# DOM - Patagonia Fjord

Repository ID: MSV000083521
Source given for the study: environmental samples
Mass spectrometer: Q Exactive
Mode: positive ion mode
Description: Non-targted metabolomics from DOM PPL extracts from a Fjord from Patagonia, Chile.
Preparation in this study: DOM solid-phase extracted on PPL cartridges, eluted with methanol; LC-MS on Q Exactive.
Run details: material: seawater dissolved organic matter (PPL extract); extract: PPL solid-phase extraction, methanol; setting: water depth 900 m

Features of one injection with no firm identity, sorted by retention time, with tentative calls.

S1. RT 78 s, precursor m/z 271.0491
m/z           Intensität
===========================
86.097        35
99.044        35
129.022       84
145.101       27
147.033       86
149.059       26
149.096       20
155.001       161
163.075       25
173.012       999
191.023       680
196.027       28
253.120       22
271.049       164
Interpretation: Reads as metal adduct ion. Confidence 0.67.

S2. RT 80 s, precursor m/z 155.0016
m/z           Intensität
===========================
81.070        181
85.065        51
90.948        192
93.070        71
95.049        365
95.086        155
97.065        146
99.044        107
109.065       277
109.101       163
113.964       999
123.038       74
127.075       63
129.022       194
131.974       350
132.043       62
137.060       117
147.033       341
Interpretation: Formula: undetermined. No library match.

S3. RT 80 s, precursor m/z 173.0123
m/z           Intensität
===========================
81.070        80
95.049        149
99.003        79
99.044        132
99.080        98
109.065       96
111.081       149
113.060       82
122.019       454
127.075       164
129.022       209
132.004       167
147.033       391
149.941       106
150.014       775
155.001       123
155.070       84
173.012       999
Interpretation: Mass differences fit H2O to 155.001, CO2 to 129.022. Low-mass fragments fit 99.044 C5H7O2+, 95.049 C6H7O+. Formula: undetermined. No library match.

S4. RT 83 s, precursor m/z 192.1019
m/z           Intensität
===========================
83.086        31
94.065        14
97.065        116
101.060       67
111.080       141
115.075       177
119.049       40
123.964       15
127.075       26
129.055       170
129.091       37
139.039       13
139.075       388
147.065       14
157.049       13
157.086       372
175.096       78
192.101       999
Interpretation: Ion formula probably C11H14NO2+. Confidence 0.88.

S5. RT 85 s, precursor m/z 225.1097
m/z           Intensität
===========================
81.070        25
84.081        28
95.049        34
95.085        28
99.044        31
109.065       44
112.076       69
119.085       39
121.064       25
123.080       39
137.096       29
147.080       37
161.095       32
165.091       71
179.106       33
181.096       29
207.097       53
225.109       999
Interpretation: Low-mass fragments fit 95.085 C7H11+, 84.081 C5H10N+, 81.070 C6H9+. Formula: undetermined. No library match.

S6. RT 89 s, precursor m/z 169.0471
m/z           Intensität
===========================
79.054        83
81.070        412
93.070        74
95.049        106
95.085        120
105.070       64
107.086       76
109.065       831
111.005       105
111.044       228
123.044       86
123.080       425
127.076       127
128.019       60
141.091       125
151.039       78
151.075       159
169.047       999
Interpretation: Ion formula probably C6H10NaO4+.

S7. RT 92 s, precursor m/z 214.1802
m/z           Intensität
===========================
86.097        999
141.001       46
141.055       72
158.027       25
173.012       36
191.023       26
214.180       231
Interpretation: C12H24NO2+; most likely C12H23NO2 as [M+H]+. No structure assigned. Confidence 0.88.

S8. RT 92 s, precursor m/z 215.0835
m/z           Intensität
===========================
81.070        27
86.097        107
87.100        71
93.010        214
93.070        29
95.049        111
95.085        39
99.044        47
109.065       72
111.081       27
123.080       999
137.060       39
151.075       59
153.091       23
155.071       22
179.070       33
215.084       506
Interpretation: Low-mass fragments fit 109.065 C7H9O+, 95.049 C6H7O+, 86.097 C5H12N+. Formula: undetermined. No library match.

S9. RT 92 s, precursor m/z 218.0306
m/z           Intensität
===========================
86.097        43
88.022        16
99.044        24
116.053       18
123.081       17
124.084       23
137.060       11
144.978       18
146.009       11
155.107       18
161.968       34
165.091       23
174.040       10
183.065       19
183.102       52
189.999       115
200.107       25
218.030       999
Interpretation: Mass differences fit C2H4 to 189.999, C4H8 to 161.968. Ion formula probably C8H12NO2S2+. Confidence 0.55.

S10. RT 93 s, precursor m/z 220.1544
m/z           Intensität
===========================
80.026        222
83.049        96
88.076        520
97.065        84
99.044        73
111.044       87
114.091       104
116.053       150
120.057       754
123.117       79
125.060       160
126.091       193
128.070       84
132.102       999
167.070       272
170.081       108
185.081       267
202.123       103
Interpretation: Ion formula probably C10H22NO4+. Confidence 0.87.

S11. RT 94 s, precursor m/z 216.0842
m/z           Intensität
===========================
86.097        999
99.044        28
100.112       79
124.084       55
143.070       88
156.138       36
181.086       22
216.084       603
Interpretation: Low-mass fragments fit 86.097 C5H12N+. Tentative formulas, best first: C13H14NS+, score 0.44; C7H15NNaO5+, score 0.08. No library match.

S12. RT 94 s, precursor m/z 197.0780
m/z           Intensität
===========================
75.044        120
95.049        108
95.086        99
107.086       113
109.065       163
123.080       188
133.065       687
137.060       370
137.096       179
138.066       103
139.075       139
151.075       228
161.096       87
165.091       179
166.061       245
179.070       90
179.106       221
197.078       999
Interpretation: Ion formula probably C8H14NaO4+. This ion alone may not settle the call.

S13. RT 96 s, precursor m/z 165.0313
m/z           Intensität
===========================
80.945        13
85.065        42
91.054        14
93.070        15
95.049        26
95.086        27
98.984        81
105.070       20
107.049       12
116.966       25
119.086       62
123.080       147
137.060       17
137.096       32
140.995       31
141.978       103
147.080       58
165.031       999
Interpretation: Mass differences fit HPO3 to 85.065. Low-mass fragments fit 85.065 C5H9O+. Formula: undetermined. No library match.

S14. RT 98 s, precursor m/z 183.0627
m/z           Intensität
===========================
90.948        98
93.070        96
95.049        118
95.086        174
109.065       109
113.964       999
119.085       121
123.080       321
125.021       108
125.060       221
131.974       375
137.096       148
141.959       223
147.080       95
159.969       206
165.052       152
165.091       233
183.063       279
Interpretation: Mass differences fit H2O to 165.052. Ion formula probably C7H12NaO4+. This scan alone may not settle the call. Some main peaks are unassigned, so the spectrum may be mixed.

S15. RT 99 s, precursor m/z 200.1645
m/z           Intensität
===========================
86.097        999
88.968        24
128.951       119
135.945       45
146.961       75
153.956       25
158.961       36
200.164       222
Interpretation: Low-mass fragments fit 86.097 C5H12N+. Tentative formulas, best first: C11H22NO2+, score 0.27. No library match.

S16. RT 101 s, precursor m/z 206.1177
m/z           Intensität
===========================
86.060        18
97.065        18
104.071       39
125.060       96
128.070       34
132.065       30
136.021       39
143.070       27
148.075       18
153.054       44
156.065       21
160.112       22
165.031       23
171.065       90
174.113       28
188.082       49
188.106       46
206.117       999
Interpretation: Mass differences fit H2O to 188.106, CH2O2 to 160.112, C6H6 to 128.070. Ion formula probably C12H16NO2+. Confidence 0.65.

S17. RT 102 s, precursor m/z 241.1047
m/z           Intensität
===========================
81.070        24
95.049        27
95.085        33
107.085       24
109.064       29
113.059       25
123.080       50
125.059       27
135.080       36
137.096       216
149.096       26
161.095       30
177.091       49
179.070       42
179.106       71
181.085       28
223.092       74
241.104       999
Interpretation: Low-mass fragments fit 107.085 C8H11+, 95.085 C7H11+, 81.070 C6H9+. Formula: undetermined. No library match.

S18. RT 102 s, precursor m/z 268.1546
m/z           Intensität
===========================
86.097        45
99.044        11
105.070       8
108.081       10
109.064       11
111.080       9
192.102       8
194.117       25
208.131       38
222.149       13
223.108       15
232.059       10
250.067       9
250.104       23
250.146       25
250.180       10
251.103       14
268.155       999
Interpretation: Mass differences fit CH2O2 to 222.149. Ion formula probably C14H22NO4+. Confidence 0.84.

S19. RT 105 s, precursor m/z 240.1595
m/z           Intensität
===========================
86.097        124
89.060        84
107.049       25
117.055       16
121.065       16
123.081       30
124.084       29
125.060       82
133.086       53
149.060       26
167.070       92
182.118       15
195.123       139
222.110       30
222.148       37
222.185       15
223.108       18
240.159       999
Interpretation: Mass differences fit H2O to 222.148. Ion formula probably C13H22NO3+. Confidence 0.78.

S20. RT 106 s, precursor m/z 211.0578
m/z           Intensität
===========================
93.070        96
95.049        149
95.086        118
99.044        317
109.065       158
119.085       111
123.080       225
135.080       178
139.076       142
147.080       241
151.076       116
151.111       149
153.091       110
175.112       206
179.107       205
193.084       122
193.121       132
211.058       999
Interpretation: Ion formula probably C8H12NaO5+. This ion alone may not settle the call.

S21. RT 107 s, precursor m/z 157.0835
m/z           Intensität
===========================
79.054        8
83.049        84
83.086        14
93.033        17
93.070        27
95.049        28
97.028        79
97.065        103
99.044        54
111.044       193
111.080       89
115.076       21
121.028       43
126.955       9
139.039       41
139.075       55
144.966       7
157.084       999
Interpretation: Low-mass fragments fit 115.076 C6H11O2+, 111.044 C6H7O2+, 99.044 C5H7O2+, 97.028 C5H5O2+, 83.049 C5H7O+. Formula: undetermined. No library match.

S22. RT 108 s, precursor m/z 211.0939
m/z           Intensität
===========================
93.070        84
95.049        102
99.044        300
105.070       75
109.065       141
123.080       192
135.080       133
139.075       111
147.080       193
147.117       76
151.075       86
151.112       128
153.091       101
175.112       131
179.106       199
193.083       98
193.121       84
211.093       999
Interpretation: Mass differences fit H2O to 193.083. Ion formula probably C9H16NaO4+. This scan alone may not settle the call. Confidence 0.82.

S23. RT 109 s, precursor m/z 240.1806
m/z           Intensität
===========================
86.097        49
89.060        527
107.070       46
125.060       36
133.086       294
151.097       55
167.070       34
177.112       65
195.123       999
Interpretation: Mass differences fit C2H7N to 195.123. Likely 3,6,9,12-Tetraoxatetradecan-1-ol, CCOCCOCCOCCOCCO (C10H22O5, [M+NH4]+). Likely class: Organooxygen compounds. Confidence 0.73.
Possible structures for C10H22O5 [M+NH4]+ (probability): 0.73 3,6,9,12-Tetraoxatetradecan-1-ol, CCOCCOCCOCCOCCO; 0.27 none of these

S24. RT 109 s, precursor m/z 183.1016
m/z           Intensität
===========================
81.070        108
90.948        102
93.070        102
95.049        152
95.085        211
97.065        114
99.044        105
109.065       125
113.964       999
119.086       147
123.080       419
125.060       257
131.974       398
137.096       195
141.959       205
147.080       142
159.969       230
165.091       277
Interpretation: Mass differences fit H2O to 165.091, 2 H2O to 147.080, CH2O2 to 137.096, CH2O2 + H2O to 119.086. C10H15O3+; most likely C10H14O3 as [M+H]+. No structure assigned. Confidence 0.78.

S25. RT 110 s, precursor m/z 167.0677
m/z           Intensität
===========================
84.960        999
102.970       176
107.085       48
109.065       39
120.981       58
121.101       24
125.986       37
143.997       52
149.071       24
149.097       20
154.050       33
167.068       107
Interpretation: Ion formula probably C7H12NaO3+. Some main peaks are unassigned, so the spectrum may be mixed.
